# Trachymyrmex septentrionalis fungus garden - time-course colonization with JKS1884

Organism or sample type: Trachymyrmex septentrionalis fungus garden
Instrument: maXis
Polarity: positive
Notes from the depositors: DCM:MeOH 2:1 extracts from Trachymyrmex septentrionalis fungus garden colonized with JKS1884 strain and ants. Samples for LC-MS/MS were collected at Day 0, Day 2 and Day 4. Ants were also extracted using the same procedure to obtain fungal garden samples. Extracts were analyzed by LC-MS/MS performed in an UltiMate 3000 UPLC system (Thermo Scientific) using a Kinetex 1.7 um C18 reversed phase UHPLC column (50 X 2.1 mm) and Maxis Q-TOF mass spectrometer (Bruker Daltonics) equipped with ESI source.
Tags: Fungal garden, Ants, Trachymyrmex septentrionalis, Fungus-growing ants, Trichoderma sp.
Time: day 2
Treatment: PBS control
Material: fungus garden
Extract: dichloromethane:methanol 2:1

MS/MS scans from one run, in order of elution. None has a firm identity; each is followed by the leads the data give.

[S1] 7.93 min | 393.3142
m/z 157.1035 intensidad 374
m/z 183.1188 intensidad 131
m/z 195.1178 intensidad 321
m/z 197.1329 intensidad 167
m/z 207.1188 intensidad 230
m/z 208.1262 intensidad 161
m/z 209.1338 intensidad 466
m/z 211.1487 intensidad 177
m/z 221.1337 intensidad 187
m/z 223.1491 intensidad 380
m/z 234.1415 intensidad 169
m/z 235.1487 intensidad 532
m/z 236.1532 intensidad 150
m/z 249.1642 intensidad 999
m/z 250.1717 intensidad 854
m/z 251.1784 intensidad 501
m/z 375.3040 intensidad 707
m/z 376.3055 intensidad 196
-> Best ion formula, uncertain: C28H41O+. Confidence 0.86.

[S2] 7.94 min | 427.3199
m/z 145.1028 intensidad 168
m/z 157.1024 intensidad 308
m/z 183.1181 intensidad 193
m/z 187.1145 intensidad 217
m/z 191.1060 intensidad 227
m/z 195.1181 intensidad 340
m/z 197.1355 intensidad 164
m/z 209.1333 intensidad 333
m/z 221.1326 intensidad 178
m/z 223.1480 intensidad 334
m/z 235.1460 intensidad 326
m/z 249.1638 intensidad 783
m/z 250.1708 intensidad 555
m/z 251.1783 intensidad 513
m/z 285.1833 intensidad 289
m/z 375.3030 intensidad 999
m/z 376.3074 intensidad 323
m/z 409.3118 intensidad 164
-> Ion formula C28H43O3+; adduct and structure open. A better scan would help confirm this.

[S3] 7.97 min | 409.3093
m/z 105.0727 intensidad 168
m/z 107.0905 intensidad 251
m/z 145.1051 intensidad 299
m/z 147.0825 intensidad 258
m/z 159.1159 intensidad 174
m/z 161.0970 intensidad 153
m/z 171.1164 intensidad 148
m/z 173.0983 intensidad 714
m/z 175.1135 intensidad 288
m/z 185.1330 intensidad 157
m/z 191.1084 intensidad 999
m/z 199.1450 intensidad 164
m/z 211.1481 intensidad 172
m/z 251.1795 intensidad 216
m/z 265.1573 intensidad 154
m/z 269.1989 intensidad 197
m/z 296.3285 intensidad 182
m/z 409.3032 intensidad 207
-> Ion formula C28H41O2+; adduct and structure open. A better scan would help confirm this.

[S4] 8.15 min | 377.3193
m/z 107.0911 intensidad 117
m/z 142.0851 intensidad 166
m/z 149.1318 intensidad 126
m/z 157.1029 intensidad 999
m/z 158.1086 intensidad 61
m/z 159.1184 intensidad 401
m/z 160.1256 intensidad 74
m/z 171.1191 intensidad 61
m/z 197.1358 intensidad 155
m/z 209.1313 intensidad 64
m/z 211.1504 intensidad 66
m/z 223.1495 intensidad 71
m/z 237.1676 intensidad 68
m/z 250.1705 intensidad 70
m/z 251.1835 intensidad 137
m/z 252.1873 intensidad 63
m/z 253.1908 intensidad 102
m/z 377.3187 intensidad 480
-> Ion formula C28H41+; adduct and structure open. A better scan would help confirm this. Confidence 0.90.

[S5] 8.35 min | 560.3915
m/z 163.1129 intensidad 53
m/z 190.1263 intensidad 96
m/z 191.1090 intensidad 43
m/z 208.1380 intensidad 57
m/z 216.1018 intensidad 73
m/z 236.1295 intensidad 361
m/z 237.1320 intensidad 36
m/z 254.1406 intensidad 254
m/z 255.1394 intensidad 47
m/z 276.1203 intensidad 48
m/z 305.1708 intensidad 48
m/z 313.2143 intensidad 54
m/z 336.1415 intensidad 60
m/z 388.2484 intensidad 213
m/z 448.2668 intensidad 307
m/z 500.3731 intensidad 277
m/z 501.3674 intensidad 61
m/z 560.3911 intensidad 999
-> Likely formula C31H55NO6 ([M+Na]+, ion C31H55NNaO6+). Confidence 0.81.

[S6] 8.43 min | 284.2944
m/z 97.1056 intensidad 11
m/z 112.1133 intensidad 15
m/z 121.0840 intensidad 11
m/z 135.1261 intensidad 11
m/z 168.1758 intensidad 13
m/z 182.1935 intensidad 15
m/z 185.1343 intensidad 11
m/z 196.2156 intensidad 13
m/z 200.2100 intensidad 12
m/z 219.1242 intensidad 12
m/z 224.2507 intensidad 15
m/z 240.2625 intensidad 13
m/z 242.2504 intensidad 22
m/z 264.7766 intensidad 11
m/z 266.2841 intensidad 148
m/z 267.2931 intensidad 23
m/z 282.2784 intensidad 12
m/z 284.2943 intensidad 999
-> Likely formula C18H37NO ([M+H]+, ion C18H38NO+). Confidence 0.75.

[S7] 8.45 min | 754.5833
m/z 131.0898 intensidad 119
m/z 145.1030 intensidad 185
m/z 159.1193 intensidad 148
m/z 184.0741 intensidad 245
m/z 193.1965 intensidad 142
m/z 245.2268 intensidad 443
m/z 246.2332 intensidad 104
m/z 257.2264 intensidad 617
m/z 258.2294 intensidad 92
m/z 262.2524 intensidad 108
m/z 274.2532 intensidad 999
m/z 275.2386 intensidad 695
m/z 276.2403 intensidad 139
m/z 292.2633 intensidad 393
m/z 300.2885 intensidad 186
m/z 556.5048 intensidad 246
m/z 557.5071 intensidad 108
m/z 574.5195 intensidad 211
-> Main product ions: 292.2633 C19H34NO+, 275.2386 C19H31O+, 274.2532 C19H32N+, 257.2264 C19H29+, 245.2268 C18H29+, 145.1030 C11H13+. Likely formula C43H79NO9 ([M+H]+, ion C43H80NO9+). Confidence 0.98.

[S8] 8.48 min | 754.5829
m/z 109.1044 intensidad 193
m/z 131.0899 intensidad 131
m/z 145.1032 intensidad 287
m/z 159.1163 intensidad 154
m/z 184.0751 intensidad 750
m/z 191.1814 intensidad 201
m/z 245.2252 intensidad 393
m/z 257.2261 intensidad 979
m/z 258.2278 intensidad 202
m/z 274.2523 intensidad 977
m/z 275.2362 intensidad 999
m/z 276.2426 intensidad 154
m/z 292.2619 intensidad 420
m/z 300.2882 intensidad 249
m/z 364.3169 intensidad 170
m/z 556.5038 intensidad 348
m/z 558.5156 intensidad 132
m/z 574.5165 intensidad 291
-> Unknown.

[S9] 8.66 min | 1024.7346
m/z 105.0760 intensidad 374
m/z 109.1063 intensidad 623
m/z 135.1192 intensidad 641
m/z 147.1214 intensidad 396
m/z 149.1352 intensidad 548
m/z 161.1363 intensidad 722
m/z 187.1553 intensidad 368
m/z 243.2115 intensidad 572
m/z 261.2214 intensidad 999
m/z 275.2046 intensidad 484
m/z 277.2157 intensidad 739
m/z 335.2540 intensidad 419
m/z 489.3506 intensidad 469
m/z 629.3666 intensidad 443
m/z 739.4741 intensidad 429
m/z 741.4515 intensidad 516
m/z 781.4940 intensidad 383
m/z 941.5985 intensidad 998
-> No confident match or formula.

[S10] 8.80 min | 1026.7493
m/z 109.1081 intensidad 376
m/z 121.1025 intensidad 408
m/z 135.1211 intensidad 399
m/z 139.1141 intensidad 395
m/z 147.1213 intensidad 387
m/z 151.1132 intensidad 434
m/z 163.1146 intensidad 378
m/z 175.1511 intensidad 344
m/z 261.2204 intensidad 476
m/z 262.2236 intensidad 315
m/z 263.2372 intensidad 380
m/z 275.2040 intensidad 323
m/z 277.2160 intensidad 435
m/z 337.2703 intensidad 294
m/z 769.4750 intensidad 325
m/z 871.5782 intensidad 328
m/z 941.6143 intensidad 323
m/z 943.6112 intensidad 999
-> Best ion formula, uncertain: C61H105NO9P+. A better scan would help confirm this. Confidence 0.70.

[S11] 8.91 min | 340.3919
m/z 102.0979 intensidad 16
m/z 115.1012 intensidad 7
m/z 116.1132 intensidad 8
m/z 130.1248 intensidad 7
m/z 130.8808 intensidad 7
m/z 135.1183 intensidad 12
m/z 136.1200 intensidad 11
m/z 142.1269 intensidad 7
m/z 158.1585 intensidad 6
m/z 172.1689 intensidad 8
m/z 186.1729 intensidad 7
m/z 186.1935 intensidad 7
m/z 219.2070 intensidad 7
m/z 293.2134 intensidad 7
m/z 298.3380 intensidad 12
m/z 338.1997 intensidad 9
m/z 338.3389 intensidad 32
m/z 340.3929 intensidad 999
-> Best ion formula, uncertain: C23H50N+. A better scan would help confirm this.

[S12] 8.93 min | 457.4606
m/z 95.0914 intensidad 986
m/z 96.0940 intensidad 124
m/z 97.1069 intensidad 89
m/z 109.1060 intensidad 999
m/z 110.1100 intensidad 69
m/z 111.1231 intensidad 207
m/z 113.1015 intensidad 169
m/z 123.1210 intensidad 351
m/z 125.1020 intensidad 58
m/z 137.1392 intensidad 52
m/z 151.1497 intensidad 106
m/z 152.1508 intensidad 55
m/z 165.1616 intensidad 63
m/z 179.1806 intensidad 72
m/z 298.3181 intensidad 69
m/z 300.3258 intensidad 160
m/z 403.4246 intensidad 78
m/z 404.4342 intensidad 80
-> Likely formula C29H60O3 ([M+H]+, ion C29H61O3+). Much of the strong signal is not assigned to this ion.

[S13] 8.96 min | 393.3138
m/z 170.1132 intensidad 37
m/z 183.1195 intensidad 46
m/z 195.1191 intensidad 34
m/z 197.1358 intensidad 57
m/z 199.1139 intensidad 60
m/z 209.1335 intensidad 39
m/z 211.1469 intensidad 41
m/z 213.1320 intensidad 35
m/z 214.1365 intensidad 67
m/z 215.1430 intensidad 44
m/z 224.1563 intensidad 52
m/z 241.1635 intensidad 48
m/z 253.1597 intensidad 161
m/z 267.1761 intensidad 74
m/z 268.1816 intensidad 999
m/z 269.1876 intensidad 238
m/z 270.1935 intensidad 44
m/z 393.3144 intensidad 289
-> Best ion formula, uncertain: C28H41O+. A better scan would help confirm this.

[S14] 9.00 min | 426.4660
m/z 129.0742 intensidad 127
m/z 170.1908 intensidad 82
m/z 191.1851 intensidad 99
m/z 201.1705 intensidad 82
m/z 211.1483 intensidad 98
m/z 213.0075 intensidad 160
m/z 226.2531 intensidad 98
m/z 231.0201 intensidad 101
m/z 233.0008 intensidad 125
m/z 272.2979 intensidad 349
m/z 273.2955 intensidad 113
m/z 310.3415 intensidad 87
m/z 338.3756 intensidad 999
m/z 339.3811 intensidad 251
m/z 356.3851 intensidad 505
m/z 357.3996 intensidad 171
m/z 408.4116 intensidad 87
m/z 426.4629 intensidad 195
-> Best ion formula, uncertain: C28H60NO+.

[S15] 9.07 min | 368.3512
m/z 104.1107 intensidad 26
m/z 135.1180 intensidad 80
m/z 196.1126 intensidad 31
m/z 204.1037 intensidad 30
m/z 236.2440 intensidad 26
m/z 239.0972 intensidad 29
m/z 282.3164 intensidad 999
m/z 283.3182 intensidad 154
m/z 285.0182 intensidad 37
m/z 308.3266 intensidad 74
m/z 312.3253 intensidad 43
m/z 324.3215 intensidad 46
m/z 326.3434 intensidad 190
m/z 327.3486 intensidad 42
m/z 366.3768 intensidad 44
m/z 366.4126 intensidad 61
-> Ion formula C23H46NO2+; adduct and structure open. A better scan would help confirm this. Confidence 0.93.

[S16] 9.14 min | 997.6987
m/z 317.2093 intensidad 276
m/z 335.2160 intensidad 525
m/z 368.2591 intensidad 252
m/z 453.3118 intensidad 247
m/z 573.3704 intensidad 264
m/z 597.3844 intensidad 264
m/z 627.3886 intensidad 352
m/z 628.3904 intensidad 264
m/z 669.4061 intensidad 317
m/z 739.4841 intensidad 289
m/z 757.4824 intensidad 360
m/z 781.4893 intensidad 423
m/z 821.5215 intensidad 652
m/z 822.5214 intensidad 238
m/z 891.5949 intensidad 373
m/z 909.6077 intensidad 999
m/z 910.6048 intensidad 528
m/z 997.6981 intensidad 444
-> Best ion formula, uncertain: C61H99NaO7P+. This ion alone may not settle the call.

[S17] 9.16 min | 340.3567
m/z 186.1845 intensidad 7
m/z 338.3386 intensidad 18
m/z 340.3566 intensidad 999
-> Ion formula C22H46NO+; adduct and structure open. A better scan would help confirm this.

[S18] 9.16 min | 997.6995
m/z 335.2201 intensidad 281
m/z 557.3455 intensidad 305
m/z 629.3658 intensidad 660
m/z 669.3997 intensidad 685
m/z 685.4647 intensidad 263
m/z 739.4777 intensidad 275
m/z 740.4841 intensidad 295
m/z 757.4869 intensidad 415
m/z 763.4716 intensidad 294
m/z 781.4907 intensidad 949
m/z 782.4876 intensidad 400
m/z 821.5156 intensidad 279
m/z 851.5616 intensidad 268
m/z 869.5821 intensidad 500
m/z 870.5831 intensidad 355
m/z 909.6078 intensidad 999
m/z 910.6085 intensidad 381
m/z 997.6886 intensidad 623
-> Best ion formula, uncertain: C61H99NaO7P+. This ion alone may not settle the call.

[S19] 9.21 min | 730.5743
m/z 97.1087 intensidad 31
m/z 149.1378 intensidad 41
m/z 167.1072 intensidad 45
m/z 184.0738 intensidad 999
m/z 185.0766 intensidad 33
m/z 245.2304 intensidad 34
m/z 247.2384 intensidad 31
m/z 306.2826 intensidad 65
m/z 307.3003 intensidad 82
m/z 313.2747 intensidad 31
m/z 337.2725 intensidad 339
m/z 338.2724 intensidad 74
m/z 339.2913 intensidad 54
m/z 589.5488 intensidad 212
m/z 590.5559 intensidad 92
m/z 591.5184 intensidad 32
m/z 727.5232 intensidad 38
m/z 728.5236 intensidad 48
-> Best ion formula, uncertain: C41H81NO7P+. Likely class: Glycerophospholipids. Confidence 0.83.

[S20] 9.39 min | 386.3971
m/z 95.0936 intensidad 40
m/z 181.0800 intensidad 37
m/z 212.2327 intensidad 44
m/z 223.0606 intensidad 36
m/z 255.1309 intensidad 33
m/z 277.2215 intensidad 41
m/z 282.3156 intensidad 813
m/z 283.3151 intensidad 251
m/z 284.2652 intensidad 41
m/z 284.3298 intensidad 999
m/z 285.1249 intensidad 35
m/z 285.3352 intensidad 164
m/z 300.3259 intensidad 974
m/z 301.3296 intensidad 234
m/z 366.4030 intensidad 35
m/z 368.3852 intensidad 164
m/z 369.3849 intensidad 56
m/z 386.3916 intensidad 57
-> Best ion formula, uncertain: C24H52NO2+. This ion alone may not settle the call.

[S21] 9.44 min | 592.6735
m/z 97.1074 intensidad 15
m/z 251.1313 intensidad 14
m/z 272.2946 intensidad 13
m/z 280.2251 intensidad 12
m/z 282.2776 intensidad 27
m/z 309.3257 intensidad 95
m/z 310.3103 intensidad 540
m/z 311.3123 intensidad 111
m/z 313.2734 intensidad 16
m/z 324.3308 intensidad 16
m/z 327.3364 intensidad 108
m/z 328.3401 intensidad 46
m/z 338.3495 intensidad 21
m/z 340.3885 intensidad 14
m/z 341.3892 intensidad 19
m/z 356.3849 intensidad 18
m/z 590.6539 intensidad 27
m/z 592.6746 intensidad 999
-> Best ion formula, uncertain: C41H86N+.

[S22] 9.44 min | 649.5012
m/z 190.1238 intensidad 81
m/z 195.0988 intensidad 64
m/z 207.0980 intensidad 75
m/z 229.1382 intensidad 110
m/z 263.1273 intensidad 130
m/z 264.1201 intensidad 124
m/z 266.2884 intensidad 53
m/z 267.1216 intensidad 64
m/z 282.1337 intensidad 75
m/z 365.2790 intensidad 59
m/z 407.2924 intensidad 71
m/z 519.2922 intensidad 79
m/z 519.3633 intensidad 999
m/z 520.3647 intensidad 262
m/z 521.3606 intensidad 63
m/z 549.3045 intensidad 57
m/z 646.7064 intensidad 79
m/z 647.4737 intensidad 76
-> Best ion formula, uncertain: C37H70NaO7+. A better scan would help confirm this.

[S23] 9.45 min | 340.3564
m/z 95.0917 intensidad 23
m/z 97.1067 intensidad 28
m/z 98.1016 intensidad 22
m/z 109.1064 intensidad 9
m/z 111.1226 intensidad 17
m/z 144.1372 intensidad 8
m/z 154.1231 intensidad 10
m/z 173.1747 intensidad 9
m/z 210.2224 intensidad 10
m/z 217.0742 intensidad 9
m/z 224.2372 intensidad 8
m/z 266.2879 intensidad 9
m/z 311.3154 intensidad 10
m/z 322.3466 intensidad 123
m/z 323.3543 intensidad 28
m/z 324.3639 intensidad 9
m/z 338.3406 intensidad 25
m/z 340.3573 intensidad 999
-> Likely formula C22H45NO ([M+H]+, ion C22H46NO+). Confidence 0.87.
Chance of each structure for C22H45NO [M+H]+: 2-[[(Z)-icos-11-enyl]amino]ethanol, CCCCCCCCC=CCCCCCCCCCCNCCO: 28%; 3-(nonadec-1-enylamino)propan-1-ol, CCCCCCCCCCCCCCCCCC=CNCCCO: 6%; CCCCCCCCCCCCCCCCC1CCC(O)C(C)N1 (in silico): 3%; not listed: 63%

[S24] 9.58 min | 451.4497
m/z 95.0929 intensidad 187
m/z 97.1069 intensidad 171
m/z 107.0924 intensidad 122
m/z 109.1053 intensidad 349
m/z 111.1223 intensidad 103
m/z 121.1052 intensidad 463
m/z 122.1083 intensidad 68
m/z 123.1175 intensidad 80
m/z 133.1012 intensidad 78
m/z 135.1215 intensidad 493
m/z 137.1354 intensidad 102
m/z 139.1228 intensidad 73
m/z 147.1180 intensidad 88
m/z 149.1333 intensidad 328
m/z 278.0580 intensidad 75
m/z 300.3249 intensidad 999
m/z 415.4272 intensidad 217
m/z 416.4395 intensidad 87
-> Best ion formula, uncertain: C30H59O2+. A better scan would help confirm this. Much of the strong signal is not assigned to this ion.

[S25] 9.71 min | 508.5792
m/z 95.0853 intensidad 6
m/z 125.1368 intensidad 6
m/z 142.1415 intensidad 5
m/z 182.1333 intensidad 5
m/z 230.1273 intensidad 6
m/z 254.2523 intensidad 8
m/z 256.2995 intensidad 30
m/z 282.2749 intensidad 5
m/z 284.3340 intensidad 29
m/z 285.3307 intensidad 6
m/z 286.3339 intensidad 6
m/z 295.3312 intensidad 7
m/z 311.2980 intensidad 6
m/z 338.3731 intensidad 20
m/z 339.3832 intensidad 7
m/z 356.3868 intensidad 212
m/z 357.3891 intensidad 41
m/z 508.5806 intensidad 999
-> Best ion formula, uncertain: C35H74N+. A better scan would help confirm this.
